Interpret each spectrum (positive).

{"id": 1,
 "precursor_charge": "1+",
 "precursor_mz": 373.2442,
 "data": [[76.925, 4], [84.044, 6, "C4H6NO+"], [86.096, 87, "C5H12N+"], [130.050, 54, "C5H8NO3+"], [147.076, 100, "C5H11N2O3+"], [152.858, 4], [199.180, 26, "C11H23N2O+"], [227.174, 10, "C12H23N2O2+"], [260.159, 7, "C11H22N3O4+"]]}
Annotation: Tentatively Ile-Ile-Gln, CCC(C)C(N)C(=O)NC(C(=O)NC(CCC(N)=O)C(=O)O)C(C)CC or a related isomer (C17H32N4O5, [M+H]+). Observed at 63 s.
Chance of each structure for C17H32N4O5 [M+H]+: Leu-Leu-Gln, CC(C)CC(N)C(=O)NC(CC(C)C)C(=O)NC(CCC(N)=O)C(=O)O, p=12% | Ile-Ile-Gln, CCC(C)C(N)C(=O)NC(C(=O)NC(CCC(N)=O)C(=O)O)C(C)CC, p=9% | Leu-Ile-Gln, CCC(C)C(NC(=O)C(N)CC(C)C)C(=O)NC(CCC(N)=O)C(=O)O, p=8% | Ile-Leu-Gln, CCC(C)C(N)C(=O)NC(CC(C)C)C(=O)NC(CCC(N)=O)C(=O)O, p=7% | other, p=64%

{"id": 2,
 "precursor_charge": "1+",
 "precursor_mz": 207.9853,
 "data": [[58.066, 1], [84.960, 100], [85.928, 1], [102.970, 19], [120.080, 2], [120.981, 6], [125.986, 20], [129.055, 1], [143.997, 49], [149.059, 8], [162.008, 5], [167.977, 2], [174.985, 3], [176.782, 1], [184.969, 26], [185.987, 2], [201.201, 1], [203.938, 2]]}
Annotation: Likely inorganic or metal-containing ion. Observed at 62 s.

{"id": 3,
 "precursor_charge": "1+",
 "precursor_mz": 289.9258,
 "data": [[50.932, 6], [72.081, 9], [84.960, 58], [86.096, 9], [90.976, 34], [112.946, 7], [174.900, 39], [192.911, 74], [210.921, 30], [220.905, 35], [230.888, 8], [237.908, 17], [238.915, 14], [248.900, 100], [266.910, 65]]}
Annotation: Likely inorganic or metal-containing ion. Observed at 60 s.

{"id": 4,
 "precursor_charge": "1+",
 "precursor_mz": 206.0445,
 "data": [[55.935, 2], [61.896, 2], [102.912, 2], [114.971, 3], [128.951, 9], [131.974, 2], [132.044, 4], [135.945, 4], [141.978, 4], [146.961, 11], [147.064, 2], [163.940, 15], [177.967, 2], [178.050, 100, "C9H8NO3+ (loss of CO)"], [181.950, 10], [188.070, 3], [206.045, 93, "C10H8NO4+ (precursor)"]]}
Annotation: [M+H]+ of C10H7NO4; best candidate, uncertain: xanthurenic acid, O=C(O)c1cc(O)c2cccc(O)c2n1. Likely class: Quinolines and derivatives. Observed at 65 s.
Chance of each structure for C10H7NO4 [M+H]+: xanthurenic acid, O=C(O)c1cc(O)c2cccc(O)c2n1, p=70% | other, p=30%

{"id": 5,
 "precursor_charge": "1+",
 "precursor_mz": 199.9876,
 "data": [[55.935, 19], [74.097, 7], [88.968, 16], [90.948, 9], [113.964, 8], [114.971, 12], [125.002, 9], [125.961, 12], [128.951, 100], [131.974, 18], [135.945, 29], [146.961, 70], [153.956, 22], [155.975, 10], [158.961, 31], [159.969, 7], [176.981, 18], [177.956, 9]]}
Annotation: Likely inorganic or metal-containing ion. Observed at 62 s.

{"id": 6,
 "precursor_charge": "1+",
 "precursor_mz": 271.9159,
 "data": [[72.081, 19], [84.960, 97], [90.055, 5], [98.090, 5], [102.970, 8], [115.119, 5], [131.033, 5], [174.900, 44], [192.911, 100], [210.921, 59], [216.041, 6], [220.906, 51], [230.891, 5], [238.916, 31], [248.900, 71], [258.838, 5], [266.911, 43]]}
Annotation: Likely inorganic or metal-containing ion. Observed at 62 s.

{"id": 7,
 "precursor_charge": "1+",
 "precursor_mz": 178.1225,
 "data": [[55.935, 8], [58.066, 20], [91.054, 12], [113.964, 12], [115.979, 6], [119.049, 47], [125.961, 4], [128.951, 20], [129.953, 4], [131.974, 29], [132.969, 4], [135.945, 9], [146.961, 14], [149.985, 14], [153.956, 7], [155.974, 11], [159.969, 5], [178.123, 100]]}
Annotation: C11H16NO+; most likely C11H16NO as [M]+. No structure assigned. Observed at 61 s.

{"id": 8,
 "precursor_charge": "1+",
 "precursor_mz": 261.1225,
 "data": [[57.070, 22, "C4H9+"], [70.065, 71, "C4H8N+"], [84.045, 8, "C4H6NO+"], [84.960, 23], [86.097, 10, "C5H12N+"], [90.977, 9], [107.049, 29, "C7H7O+"], [120.081, 7, "C8H10N+"], [136.076, 91, "C8H10NO+"], [144.081, 29, "C10H10N+"], [159.091, 53, "C10H11N2+"], [170.060, 9, "C11H8NO+ (loss of C3H9NO2)"], [203.081, 9, "C11H11N2O2+ (loss of C3H6O)"], [233.129, 9, "C13H17N2O2+ (loss of CO)"], [237.908, 56], [245.092, 56, "C13H13N2O3+ (loss of CH4)"], [255.918, 12], [261.123, 100, "C14H17N2O3+ (precursor)"]]}
Annotation: Tentatively cyclo(tyrosyl-prolyl), O=C1NC(Cc2ccc(O)cc2)C(=O)N2CCCC12 or a related isomer (C14H16N2O3, [M+H]+). Likely class: Carboxylic acids and derivatives. Observed at 65 s.
Chance of each structure for C14H16N2O3 [M+H]+: cyclo(tyrosyl-prolyl), O=C1NC(Cc2ccc(O)cc2)C(=O)N2CCCC12, p=64% | O=C1NC2CCCN(C2=O)C1Cc1ccc(O)cc1, p=5% | other, p=31%

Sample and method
Organism or sample type: Mus musculus
Mass spectrometer: Q Exactive
Preparation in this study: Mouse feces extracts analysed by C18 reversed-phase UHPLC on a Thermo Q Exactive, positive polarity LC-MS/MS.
Sample: material: feces; medium: high-fat diet; genotype: Fpr1 knockout
Title: SEED - Fpr1
Tags: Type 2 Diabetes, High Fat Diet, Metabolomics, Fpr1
